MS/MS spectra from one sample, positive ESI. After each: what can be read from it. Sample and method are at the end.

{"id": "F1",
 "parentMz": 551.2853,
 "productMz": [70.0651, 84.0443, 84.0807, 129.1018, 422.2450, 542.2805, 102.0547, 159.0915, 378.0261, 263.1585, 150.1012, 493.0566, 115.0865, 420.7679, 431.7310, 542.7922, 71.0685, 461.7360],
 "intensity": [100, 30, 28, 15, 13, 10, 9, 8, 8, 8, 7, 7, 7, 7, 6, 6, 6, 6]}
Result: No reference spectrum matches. No confident formula. Low-mass fragments fit 84.0807 C5H10N+, 84.0443 C4H6NO+, 70.0651 C4H8N+. Elutes at 181 s.

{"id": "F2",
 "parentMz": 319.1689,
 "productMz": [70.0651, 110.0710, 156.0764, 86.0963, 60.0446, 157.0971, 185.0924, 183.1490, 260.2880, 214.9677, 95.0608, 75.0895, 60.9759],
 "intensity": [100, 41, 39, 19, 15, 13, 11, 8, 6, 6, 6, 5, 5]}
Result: Ion formula probably C13H24N3O6+. What was isolated is the M+1 isotope of that ion. (p = 0.67). Elutes at 192 s.

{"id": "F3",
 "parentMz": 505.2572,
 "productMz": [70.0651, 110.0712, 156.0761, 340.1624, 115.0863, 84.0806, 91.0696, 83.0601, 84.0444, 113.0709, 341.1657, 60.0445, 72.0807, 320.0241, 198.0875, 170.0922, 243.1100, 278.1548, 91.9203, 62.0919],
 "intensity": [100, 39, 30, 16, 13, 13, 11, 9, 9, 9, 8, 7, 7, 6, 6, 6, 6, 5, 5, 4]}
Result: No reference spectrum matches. No confident formula. Low-mass fragments fit 156.0761 C6H10N3O2+, 110.0712 C5H8N3+, 70.0651 C4H8N+. Elutes at 199 s.

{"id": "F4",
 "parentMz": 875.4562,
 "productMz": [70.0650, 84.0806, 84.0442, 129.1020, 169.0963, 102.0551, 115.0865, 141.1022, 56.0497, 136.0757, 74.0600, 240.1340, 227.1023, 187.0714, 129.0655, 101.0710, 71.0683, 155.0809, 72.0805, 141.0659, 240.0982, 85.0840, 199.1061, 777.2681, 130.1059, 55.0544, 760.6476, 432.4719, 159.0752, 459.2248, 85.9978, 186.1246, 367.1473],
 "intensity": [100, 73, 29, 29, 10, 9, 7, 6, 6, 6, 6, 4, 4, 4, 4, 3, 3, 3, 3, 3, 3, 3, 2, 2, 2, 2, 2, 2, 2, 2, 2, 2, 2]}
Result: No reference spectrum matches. No confident formula. Low-mass fragments fit 84.0806 C5H10N+, 84.0442 C4H6NO+, 70.0650 C4H8N+. Elutes at 207 s.

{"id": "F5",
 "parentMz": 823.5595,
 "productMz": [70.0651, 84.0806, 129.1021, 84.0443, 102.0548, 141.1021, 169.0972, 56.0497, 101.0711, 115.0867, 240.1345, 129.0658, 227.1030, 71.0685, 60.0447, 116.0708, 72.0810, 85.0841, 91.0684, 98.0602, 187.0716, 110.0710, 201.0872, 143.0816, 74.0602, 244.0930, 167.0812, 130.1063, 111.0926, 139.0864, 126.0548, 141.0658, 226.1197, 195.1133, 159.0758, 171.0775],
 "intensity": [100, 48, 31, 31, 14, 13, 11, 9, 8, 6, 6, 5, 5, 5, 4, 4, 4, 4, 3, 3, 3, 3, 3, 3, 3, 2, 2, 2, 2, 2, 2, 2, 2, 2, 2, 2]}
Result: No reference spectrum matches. No confident formula. Low-mass fragments fit 129.1021 C6H13N2O+, 84.0806 C5H10N+, 70.0651 C4H8N+. Elutes at 208 s.

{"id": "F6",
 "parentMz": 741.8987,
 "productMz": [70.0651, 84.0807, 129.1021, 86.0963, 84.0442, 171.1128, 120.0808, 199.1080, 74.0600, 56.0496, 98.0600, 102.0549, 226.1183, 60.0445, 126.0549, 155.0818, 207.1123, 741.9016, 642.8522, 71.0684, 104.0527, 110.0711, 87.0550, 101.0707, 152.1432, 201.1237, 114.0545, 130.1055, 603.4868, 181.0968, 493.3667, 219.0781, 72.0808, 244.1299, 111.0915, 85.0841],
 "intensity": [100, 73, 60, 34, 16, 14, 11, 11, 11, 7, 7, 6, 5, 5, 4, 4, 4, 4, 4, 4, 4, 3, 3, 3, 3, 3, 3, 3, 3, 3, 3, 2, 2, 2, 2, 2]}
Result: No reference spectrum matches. No confident formula. Low-mass fragments fit 129.1021 C6H13N2O+, 84.0807 C5H10N+, 70.0651 C4H8N+. Elutes at 218 s.

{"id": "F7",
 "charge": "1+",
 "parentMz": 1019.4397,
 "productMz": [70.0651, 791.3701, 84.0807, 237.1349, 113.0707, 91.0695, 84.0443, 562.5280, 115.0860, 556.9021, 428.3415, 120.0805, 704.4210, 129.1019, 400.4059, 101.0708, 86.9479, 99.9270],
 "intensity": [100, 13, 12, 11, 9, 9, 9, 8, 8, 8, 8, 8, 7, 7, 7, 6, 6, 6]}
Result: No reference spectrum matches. No confident formula. Low-mass fragments fit 113.0707 C5H9N2O+, 84.0807 C5H10N+, 70.0651 C4H8N+. Elutes at 222 s.

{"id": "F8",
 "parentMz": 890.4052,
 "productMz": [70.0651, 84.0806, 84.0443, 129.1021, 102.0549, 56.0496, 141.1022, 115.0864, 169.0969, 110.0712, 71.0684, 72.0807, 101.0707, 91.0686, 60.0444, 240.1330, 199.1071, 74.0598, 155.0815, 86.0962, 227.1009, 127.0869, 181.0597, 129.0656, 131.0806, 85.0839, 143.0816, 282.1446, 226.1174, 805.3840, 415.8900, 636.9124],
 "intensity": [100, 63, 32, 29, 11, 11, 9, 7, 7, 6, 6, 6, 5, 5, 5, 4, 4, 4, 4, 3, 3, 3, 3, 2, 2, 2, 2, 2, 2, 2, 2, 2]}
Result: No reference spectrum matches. No confident formula. Low-mass fragments fit 84.0806 C5H10N+, 84.0443 C4H6NO+, 70.0651 C4H8N+. Elutes at 226 s.

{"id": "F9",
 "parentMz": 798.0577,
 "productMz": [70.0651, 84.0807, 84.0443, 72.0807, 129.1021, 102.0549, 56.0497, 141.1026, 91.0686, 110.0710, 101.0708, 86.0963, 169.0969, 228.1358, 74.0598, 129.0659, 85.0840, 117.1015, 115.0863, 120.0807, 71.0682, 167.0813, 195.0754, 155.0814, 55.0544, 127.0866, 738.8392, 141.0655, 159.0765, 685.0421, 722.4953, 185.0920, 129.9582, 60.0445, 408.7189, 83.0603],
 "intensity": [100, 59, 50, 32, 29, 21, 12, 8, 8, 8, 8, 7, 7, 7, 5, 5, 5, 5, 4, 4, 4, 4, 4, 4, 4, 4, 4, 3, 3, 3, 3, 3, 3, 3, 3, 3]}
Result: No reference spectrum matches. No confident formula. Low-mass fragments fit 84.0807 C5H10N+, 84.0443 C4H6NO+, 70.0651 C4H8N+. Elutes at 228 s.

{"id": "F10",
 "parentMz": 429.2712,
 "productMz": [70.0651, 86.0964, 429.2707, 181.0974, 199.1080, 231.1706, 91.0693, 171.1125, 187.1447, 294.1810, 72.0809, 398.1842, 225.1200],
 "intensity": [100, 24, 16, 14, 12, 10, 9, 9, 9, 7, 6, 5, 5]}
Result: Ion C20H37N4O6+, likely [M+H]+ of C20H36N4O6; structure open. This scan alone may not settle the call. (p = 0.87). Elutes at 235 s.

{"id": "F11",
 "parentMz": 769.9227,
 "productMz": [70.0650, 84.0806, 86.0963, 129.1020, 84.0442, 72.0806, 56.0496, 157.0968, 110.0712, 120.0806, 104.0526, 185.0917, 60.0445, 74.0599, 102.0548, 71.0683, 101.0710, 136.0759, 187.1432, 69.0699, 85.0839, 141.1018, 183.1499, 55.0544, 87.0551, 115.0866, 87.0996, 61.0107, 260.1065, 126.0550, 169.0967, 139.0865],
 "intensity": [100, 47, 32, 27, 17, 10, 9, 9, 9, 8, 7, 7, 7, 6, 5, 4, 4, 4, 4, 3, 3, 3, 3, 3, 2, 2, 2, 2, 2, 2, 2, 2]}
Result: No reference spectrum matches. No confident formula. Low-mass fragments fit 86.0963 C5H12N+, 84.0806 C5H10N+, 70.0650 C4H8N+. Elutes at 268 s.

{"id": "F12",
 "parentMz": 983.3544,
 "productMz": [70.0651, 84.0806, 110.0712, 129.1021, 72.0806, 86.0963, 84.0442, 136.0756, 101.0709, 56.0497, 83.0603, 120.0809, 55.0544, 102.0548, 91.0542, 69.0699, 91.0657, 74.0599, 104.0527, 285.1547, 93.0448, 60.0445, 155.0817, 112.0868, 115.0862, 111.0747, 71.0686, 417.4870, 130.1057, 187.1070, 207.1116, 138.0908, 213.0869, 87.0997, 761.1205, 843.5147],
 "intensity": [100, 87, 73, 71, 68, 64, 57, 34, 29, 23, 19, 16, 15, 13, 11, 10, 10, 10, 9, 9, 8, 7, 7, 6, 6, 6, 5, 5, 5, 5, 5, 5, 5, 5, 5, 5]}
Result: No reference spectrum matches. No confident formula. Low-mass fragments fit 110.0712 C5H8N3+, 84.0806 C5H10N+, 70.0651 C4H8N+. Elutes at 272 s.

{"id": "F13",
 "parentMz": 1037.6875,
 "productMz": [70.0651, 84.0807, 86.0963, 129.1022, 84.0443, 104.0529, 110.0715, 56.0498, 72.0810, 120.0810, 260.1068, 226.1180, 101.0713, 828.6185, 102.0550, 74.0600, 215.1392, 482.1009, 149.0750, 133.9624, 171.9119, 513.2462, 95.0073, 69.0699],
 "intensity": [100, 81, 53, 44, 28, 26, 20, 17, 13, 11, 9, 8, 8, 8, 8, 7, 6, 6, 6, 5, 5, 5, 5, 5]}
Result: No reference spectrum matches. No confident formula. Low-mass fragments fit 86.0963 C5H12N+, 84.0807 C5H10N+, 70.0651 C4H8N+. Elutes at 273 s.

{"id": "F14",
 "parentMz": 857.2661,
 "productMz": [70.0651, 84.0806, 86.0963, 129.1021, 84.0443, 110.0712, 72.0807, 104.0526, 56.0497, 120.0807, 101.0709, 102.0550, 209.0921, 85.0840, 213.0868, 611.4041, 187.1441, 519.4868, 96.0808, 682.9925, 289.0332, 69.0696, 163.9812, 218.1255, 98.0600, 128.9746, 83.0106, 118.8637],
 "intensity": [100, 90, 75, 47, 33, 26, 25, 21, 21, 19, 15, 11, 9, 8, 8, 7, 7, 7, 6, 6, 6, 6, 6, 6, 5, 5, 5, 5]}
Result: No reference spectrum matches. No confident formula. Low-mass fragments fit 86.0963 C5H12N+, 84.0806 C5H10N+, 70.0651 C4H8N+. Elutes at 288 s.

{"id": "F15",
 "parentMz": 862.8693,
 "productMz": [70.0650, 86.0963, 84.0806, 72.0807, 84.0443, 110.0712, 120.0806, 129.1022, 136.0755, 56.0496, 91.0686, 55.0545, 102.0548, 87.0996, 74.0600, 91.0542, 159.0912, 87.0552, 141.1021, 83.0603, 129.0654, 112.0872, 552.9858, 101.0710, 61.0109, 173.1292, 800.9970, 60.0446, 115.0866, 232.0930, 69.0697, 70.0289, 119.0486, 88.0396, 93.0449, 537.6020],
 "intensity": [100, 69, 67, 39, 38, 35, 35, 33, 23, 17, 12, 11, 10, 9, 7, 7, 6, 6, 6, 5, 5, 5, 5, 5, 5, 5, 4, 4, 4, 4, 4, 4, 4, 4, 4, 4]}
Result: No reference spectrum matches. No confident formula. Low-mass fragments fit 86.0963 C5H12N+, 84.0806 C5H10N+, 70.0650 C4H8N+. Elutes at 296 s.

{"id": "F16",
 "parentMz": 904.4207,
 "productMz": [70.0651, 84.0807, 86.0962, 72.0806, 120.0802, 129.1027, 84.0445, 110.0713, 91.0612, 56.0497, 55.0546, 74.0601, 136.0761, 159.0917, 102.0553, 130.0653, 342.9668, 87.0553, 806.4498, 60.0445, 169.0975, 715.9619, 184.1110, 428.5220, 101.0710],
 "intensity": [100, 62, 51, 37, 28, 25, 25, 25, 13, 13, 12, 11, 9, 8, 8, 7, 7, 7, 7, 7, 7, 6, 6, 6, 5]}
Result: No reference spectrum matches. No confident formula. Low-mass fragments fit 86.0962 C5H12N+, 84.0807 C5H10N+, 70.0651 C4H8N+. Elutes at 298 s.

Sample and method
Organism or sample type: Mus musculus
MS platform: Q Exactive
Study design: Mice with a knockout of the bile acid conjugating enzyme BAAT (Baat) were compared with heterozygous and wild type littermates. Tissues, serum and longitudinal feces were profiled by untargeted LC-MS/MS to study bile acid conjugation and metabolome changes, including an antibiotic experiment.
Extract: 70% methanol
Material: feces
Genotype: Baat knockout
Study: BAAT knockout mouse metabolome
Tags: Mouse, bile acid, BAAT
MassIVE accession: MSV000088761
